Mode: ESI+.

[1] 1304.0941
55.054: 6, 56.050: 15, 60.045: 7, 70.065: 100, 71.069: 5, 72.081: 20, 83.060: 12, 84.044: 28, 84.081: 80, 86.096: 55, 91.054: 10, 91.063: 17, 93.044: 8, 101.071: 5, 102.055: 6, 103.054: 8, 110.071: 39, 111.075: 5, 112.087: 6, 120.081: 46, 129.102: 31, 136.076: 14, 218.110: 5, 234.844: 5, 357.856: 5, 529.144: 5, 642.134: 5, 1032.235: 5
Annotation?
Small ions: 136.076 C8H10NO+, 129.102 C6H13N2O+, 120.081 C8H10N+, 112.087 C5H10N3+, 110.071 C5H8N3+, 103.054 C8H7+, 102.055 C4H8NO2+, 93.044 C5H5N2+, 91.054 C7H7+, 86.096 C5H12N+, 84.081 C5H10N+, 84.044 C4H6NO+, 83.060 C4H7N2+, 72.081 C4H10N+, 70.065 C4H8N+, 60.045 C2H6NO+, 56.050 C3H6N+, 55.054 C4H7+. Possible markers: 120.081 (phenylalanine immonium), 110.071 (histidine immonium), 86.096 (leucine or isoleucine immonium). Retention time: 5.0 min.

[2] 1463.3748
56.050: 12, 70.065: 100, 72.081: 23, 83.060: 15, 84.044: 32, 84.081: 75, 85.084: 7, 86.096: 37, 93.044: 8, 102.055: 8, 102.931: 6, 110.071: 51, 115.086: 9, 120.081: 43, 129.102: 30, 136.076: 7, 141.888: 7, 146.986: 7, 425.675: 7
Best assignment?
Small ions: 136.076 C8H10NO+, 129.102 C6H13N2O+, 120.081 C8H10N+, 115.086 C5H11N2O+, 110.071 C5H8N3+, 102.055 C4H8NO2+, 93.044 C5H5N2+, 86.096 C5H12N+, 84.081 C5H10N+, 84.044 C4H6NO+, 83.060 C4H7N2+, 72.081 C4H10N+, 70.065 C4H8N+, 56.050 C3H6N+. Possible markers: 120.081 (phenylalanine immonium), 110.071 (histidine immonium), 86.096 (leucine or isoleucine immonium). Retention time: 4.9 min.

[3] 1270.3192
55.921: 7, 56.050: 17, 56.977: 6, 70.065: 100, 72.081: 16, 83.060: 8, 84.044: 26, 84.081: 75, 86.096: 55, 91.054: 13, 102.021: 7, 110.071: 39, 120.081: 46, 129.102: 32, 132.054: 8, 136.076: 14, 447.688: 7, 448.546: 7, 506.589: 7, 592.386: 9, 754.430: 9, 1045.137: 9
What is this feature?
Small ions: 136.076 C8H10NO+, 129.102 C6H13N2O+, 120.081 C8H10N+, 110.071 C5H8N3+, 91.054 C7H7+, 86.096 C5H12N+, 84.081 C5H10N+, 84.044 C4H6NO+, 83.060 C4H7N2+, 72.081 C4H10N+, 70.065 C4H8N+, 56.050 C3H6N+. Possible markers: 120.081 (phenylalanine immonium), 110.071 (histidine immonium), 86.096 (leucine or isoleucine immonium). Retention time: 5.0 min.

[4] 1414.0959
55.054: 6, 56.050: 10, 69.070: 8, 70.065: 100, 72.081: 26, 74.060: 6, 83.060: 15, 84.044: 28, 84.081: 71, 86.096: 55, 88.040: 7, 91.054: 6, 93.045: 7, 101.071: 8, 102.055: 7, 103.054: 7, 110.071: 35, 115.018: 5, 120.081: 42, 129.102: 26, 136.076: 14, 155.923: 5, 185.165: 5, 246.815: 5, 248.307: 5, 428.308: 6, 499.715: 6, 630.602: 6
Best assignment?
Small ions: 136.076 C8H10NO+, 129.102 C6H13N2O+, 120.081 C8H10N+, 110.071 C5H8N3+, 103.054 C8H7+, 102.055 C4H8NO2+, 101.071 C4H9N2O+, 93.045 C5H5N2+, 91.054 C7H7+, 88.040 C3H6NO2+, 86.096 C5H12N+, 84.081 C5H10N+, 84.044 C4H6NO+, 83.060 C4H7N2+, 74.060 C3H8NO+, 72.081 C4H10N+, 70.065 C4H8N+, 69.070 C5H9+, 56.050 C3H6N+, 55.054 C4H7+. Possible markers: 120.081 (phenylalanine immonium), 110.071 (histidine immonium), 86.096 (leucine or isoleucine immonium). Retention time: 5.1 min.

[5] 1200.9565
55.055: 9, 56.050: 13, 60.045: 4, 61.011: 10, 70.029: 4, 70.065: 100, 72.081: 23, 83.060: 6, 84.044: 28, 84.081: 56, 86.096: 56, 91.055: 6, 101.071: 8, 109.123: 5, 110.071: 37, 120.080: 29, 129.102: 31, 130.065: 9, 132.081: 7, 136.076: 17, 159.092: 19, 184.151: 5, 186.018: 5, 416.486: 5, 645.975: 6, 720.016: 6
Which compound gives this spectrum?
Small ions: 159.092 C10H11N2+, 136.076 C8H10NO+, 132.081 C9H10N+, 130.065 C9H8N+, 129.102 C6H13N2O+, 120.080 C8H10N+, 110.071 C5H8N3+, 101.071 C4H9N2O+, 91.055 C7H7+, 86.096 C5H12N+, 84.081 C5H10N+, 84.044 C4H6NO+, 83.060 C4H7N2+, 72.081 C4H10N+, 70.065 C4H8N+, 56.050 C3H6N+, 55.055 C4H7+. Possible markers: 159.092 (tryptophan immonium), 136.076 (tyrosine immonium), 120.080 (phenylalanine immonium). Retention time: 5.1 min.

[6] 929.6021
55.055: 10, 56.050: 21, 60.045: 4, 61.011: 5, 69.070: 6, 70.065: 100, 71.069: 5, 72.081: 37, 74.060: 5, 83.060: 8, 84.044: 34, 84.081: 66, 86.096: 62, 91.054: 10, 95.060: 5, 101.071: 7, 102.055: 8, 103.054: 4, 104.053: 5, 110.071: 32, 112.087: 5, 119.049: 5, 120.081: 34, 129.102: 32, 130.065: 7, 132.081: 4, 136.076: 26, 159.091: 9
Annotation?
Small ions: 159.091 C10H11N2+, 136.076 C8H10NO+, 130.065 C9H8N+, 129.102 C6H13N2O+, 120.081 C8H10N+, 110.071 C5H8N3+, 102.055 C4H8NO2+, 101.071 C4H9N2O+, 91.054 C7H7+, 86.096 C5H12N+, 84.081 C5H10N+, 84.044 C4H6NO+, 83.060 C4H7N2+, 74.060 C3H8NO+, 72.081 C4H10N+, 70.065 C4H8N+, 69.070 C5H9+, 56.050 C3H6N+, 55.055 C4H7+. Possible markers: 136.076 (tyrosine immonium), 120.081 (phenylalanine immonium), 110.071 (histidine immonium). Retention time: 5.0 min.

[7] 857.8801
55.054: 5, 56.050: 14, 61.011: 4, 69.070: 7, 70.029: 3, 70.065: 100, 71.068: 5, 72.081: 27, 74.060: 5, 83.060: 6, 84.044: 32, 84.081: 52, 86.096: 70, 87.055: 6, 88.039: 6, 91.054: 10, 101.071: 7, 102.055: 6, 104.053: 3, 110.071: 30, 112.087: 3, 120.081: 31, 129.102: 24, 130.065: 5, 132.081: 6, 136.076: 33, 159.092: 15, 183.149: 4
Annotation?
Small ions: 159.092 C10H11N2+, 136.076 C8H10NO+, 132.081 C9H10N+, 130.065 C9H8N+, 129.102 C6H13N2O+, 120.081 C8H10N+, 110.071 C5H8N3+, 102.055 C4H8NO2+, 101.071 C4H9N2O+, 91.054 C7H7+, 88.039 C3H6NO2+, 87.055 C3H7N2O+, 86.096 C5H12N+, 84.081 C5H10N+, 84.044 C4H6NO+, 83.060 C4H7N2+, 74.060 C3H8NO+, 72.081 C4H10N+, 70.065 C4H8N+, 69.070 C5H9+, 56.050 C3H6N+. Possible markers: 136.076 (tyrosine immonium), 120.081 (phenylalanine immonium), 110.071 (histidine immonium). Retention time: 5.0 min.

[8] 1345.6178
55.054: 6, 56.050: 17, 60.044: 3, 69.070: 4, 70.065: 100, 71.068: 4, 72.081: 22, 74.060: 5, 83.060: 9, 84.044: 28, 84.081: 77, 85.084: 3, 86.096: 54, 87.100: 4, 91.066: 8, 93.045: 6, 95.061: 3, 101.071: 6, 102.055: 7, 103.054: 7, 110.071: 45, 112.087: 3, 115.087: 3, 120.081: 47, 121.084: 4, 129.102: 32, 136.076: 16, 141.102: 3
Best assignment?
Small ions: 136.076 C8H10NO+, 129.102 C6H13N2O+, 120.081 C8H10N+, 110.071 C5H8N3+, 103.054 C8H7+, 102.055 C4H8NO2+, 101.071 C4H9N2O+, 93.045 C5H5N2+, 86.096 C5H12N+, 84.081 C5H10N+, 84.044 C4H6NO+, 83.060 C4H7N2+, 72.081 C4H10N+, 70.065 C4H8N+, 56.050 C3H6N+, 55.054 C4H7+. Possible markers: 136.076 (tyrosine immonium), 120.081 (phenylalanine immonium), 110.071 (histidine immonium). Retention time: 4.9 min.

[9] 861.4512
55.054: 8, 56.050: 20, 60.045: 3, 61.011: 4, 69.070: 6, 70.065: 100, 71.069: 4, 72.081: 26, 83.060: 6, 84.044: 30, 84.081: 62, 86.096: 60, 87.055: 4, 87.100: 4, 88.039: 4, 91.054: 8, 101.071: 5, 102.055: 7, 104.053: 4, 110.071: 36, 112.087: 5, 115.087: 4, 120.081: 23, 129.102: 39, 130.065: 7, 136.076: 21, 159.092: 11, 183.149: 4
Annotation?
Small ions: 159.092 C10H11N2+, 136.076 C8H10NO+, 130.065 C9H8N+, 129.102 C6H13N2O+, 120.081 C8H10N+, 110.071 C5H8N3+, 102.055 C4H8NO2+, 91.054 C7H7+, 86.096 C5H12N+, 84.081 C5H10N+, 84.044 C4H6NO+, 83.060 C4H7N2+, 72.081 C4H10N+, 70.065 C4H8N+, 69.070 C5H9+, 56.050 C3H6N+, 55.054 C4H7+. Possible markers: 136.076 (tyrosine immonium), 120.081 (phenylalanine immonium), 110.071 (histidine immonium). Retention time: 5.0 min.

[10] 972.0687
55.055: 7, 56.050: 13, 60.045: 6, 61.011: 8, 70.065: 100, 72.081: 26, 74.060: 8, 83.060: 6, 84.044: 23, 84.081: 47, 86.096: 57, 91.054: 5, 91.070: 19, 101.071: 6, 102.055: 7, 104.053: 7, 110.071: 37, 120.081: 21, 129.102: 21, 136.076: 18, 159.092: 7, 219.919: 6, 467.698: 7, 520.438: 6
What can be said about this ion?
Small ions: 159.092 C10H11N2+, 136.076 C8H10NO+, 129.102 C6H13N2O+, 120.081 C8H10N+, 110.071 C5H8N3+, 102.055 C4H8NO2+, 101.071 C4H9N2O+, 91.054 C7H7+, 86.096 C5H12N+, 84.081 C5H10N+, 84.044 C4H6NO+, 83.060 C4H7N2+, 74.060 C3H8NO+, 72.081 C4H10N+, 70.065 C4H8N+, 60.045 C2H6NO+, 56.050 C3H6N+, 55.055 C4H7+. Possible markers: 136.076 (tyrosine immonium), 120.081 (phenylalanine immonium), 110.071 (histidine immonium). Retention time: 5.1 min.

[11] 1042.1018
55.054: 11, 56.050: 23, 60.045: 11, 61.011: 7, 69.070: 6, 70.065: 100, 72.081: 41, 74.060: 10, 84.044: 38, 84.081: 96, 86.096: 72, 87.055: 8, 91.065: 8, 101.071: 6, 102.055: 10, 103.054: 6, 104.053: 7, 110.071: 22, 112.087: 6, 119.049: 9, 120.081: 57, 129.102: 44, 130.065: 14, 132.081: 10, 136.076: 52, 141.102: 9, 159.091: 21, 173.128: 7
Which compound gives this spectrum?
Small ions: 173.128 C8H17N2O2+, 159.091 C10H11N2+, 141.102 C7H13N2O+, 136.076 C8H10NO+, 132.081 C9H10N+, 130.065 C9H8N+, 129.102 C6H13N2O+, 120.081 C8H10N+, 112.087 C5H10N3+, 110.071 C5H8N3+, 103.054 C8H7+, 102.055 C4H8NO2+, 101.071 C4H9N2O+, 87.055 C3H7N2O+, 86.096 C5H12N+, 84.081 C5H10N+, 84.044 C4H6NO+, 74.060 C3H8NO+, 72.081 C4H10N+, 70.065 C4H8N+, 69.070 C5H9+, 60.045 C2H6NO+, 56.050 C3H6N+, 55.054 C4H7+. Possible markers: 159.091 (tryptophan immonium), 136.076 (tyrosine immonium), 120.081 (phenylalanine immonium). Retention time: 5.0 min.

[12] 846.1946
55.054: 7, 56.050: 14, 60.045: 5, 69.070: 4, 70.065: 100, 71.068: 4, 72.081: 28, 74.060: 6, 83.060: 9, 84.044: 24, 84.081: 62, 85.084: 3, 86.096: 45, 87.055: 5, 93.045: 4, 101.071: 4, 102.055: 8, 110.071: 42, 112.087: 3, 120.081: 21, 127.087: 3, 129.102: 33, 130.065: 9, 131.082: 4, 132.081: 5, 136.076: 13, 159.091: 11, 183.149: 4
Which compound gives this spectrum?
Small ions: 159.091 C10H11N2+, 136.076 C8H10NO+, 130.065 C9H8N+, 129.102 C6H13N2O+, 120.081 C8H10N+, 110.071 C5H8N3+, 102.055 C4H8NO2+, 86.096 C5H12N+, 84.081 C5H10N+, 84.044 C4H6NO+, 83.060 C4H7N2+, 74.060 C3H8NO+, 72.081 C4H10N+, 70.065 C4H8N+, 56.050 C3H6N+, 55.054 C4H7+. Possible markers: 120.081 (phenylalanine immonium), 110.071 (histidine immonium), 86.096 (leucine or isoleucine immonium). Retention time: 4.9 min.

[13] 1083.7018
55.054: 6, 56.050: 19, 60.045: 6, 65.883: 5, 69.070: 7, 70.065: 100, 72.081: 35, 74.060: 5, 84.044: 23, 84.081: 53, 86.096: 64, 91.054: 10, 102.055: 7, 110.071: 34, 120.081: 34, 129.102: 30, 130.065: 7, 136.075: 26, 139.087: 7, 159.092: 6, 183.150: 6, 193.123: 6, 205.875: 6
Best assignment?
Small ions: 159.092 C10H11N2+, 139.087 C7H11N2O+, 130.065 C9H8N+, 129.102 C6H13N2O+, 120.081 C8H10N+, 110.071 C5H8N3+, 102.055 C4H8NO2+, 91.054 C7H7+, 86.096 C5H12N+, 84.081 C5H10N+, 84.044 C4H6NO+, 74.060 C3H8NO+, 72.081 C4H10N+, 70.065 C4H8N+, 69.070 C5H9+, 60.045 C2H6NO+, 56.050 C3H6N+, 55.054 C4H7+. Possible markers: 120.081 (phenylalanine immonium), 110.071 (histidine immonium), 86.096 (leucine or isoleucine immonium). Retention time: 5.1 min.

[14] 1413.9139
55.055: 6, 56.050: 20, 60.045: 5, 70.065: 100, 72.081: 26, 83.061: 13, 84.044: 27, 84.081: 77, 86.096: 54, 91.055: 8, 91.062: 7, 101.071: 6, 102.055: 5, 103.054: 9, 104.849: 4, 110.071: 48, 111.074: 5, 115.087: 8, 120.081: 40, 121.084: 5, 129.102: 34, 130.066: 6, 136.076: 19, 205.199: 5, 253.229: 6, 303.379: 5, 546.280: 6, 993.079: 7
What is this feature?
Small ions: 136.076 C8H10NO+, 130.066 C9H8N+, 129.102 C6H13N2O+, 120.081 C8H10N+, 115.087 C5H11N2O+, 110.071 C5H8N3+, 103.054 C8H7+, 101.071 C4H9N2O+, 91.055 C7H7+, 86.096 C5H12N+, 84.081 C5H10N+, 84.044 C4H6NO+, 83.061 C4H7N2+, 72.081 C4H10N+, 70.065 C4H8N+, 56.050 C3H6N+, 55.055 C4H7+. Possible markers: 136.076 (tyrosine immonium), 120.081 (phenylalanine immonium), 110.071 (histidine immonium). Retention time: 5.0 min.

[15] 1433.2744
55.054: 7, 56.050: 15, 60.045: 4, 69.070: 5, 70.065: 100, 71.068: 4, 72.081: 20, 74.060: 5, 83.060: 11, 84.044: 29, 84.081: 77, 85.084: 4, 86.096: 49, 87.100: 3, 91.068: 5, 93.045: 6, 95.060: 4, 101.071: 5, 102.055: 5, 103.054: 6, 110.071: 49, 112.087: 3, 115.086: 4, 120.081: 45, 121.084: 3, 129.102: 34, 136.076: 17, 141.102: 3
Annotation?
Small ions: 136.076 C8H10NO+, 129.102 C6H13N2O+, 120.081 C8H10N+, 110.071 C5H8N3+, 103.054 C8H7+, 101.071 C4H9N2O+, 93.045 C5H5N2+, 86.096 C5H12N+, 84.081 C5H10N+, 84.044 C4H6NO+, 83.060 C4H7N2+, 72.081 C4H10N+, 70.065 C4H8N+, 56.050 C3H6N+, 55.054 C4H7+. Possible markers: 136.076 (tyrosine immonium), 120.081 (phenylalanine immonium), 110.071 (histidine immonium). Retention time: 4.9 min.

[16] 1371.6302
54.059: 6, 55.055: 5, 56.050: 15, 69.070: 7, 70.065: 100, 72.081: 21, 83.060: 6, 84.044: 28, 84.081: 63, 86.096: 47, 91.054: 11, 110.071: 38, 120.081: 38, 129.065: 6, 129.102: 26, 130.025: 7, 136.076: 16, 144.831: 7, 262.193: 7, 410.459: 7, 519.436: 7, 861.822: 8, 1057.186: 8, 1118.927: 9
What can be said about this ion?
Small ions: 136.076 C8H10NO+, 129.102 C6H13N2O+, 120.081 C8H10N+, 110.071 C5H8N3+, 91.054 C7H7+, 86.096 C5H12N+, 84.081 C5H10N+, 84.044 C4H6NO+, 83.060 C4H7N2+, 72.081 C4H10N+, 70.065 C4H8N+, 69.070 C5H9+, 56.050 C3H6N+, 55.055 C4H7+. Possible markers: 136.076 (tyrosine immonium), 120.081 (phenylalanine immonium), 110.071 (histidine immonium). Retention time: 4.9 min.

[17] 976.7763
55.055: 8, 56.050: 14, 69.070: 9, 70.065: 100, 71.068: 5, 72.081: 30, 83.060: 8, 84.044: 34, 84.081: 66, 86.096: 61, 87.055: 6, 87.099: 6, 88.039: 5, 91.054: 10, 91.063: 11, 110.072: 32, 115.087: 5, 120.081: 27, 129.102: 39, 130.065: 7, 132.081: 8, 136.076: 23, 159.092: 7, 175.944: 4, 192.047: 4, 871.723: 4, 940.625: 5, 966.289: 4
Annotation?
Small ions: 159.092 C10H11N2+, 136.076 C8H10NO+, 132.081 C9H10N+, 130.065 C9H8N+, 129.102 C6H13N2O+, 120.081 C8H10N+, 110.072 C5H8N3+, 91.054 C7H7+, 88.039 C3H6NO2+, 87.055 C3H7N2O+, 86.096 C5H12N+, 84.081 C5H10N+, 84.044 C4H6NO+, 83.060 C4H7N2+, 72.081 C4H10N+, 70.065 C4H8N+, 69.070 C5H9+, 56.050 C3H6N+, 55.055 C4H7+. Possible markers: 136.076 (tyrosine immonium), 120.081 (phenylalanine immonium), 110.072 (histidine immonium). Retention time: 5.1 min.

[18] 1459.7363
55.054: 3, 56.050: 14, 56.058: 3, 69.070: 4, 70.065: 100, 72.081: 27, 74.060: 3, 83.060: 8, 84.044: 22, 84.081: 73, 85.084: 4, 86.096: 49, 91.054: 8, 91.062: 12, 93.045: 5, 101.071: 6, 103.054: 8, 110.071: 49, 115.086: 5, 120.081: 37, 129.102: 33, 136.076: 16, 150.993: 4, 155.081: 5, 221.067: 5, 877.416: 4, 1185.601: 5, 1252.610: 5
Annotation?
Small ions: 155.081 C7H11N2O2+, 136.076 C8H10NO+, 129.102 C6H13N2O+, 120.081 C8H10N+, 110.071 C5H8N3+, 103.054 C8H7+, 101.071 C4H9N2O+, 93.045 C5H5N2+, 91.054 C7H7+, 86.096 C5H12N+, 84.081 C5H10N+, 84.044 C4H6NO+, 83.060 C4H7N2+, 72.081 C4H10N+, 70.065 C4H8N+, 56.050 C3H6N+. Possible markers: 136.076 (tyrosine immonium), 120.081 (phenylalanine immonium), 110.071 (histidine immonium). Retention time: 5.0 min.

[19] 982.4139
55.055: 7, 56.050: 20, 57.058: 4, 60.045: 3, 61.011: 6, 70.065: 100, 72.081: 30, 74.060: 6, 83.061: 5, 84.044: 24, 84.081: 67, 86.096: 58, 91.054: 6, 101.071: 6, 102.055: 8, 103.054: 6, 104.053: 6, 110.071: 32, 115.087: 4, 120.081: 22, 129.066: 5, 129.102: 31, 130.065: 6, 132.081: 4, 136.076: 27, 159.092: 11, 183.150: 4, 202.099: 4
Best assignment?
Small ions: 159.092 C10H11N2+, 136.076 C8H10NO+, 130.065 C9H8N+, 129.102 C6H13N2O+, 120.081 C8H10N+, 110.071 C5H8N3+, 103.054 C8H7+, 102.055 C4H8NO2+, 101.071 C4H9N2O+, 91.054 C7H7+, 86.096 C5H12N+, 84.081 C5H10N+, 84.044 C4H6NO+, 83.061 C4H7N2+, 74.060 C3H8NO+, 72.081 C4H10N+, 70.065 C4H8N+, 56.050 C3H6N+, 55.055 C4H7+. Possible markers: 136.076 (tyrosine immonium), 120.081 (phenylalanine immonium), 110.071 (histidine immonium). Retention time: 5.1 min.

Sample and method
Organism or sample type: Mus musculus
Acquired on: Q Exactive
Material: liver
Extract: 70% methanol
Title: BAAT knockout mouse metabolome
MassIVE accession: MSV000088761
